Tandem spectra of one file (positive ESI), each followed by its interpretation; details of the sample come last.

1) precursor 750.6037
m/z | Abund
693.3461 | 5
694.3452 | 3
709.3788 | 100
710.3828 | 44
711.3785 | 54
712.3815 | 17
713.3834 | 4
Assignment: Tentative composition C41H82NO10+. What was isolated is the M+2 isotope of that ion. RT 11.0 min.

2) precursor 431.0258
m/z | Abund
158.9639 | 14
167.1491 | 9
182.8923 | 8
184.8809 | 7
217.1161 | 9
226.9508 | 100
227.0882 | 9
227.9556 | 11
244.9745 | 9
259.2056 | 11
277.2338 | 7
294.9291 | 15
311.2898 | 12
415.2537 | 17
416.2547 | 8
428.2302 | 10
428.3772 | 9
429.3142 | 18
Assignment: Likely inorganic or metal-containing ion. A better scan would help confirm this. Confidence 0.72. RT 10.6 min.

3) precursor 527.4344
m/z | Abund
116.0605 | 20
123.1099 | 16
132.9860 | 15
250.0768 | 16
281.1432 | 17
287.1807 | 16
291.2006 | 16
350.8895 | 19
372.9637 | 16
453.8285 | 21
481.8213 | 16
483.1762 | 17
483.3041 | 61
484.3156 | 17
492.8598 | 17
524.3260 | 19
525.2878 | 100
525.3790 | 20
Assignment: Tentative composition C27H60NO8+. What was isolated is the M+1 isotope of that ion. RT 6.8 min.

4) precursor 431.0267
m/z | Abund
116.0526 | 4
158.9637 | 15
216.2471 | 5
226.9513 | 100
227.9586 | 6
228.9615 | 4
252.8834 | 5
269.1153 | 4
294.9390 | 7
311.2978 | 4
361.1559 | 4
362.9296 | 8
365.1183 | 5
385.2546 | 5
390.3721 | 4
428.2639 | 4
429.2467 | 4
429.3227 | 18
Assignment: Likely inorganic or metal-containing ion. Confidence 0.80. RT 12.3 min.

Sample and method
Source: Cyanobacteria
Instrument: maXis
Preparation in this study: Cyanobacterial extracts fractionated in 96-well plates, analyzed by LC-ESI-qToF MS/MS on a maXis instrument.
Method: LC-ESI-qToF MS/MS, maXis
Study: Cyanobacteria
Accession: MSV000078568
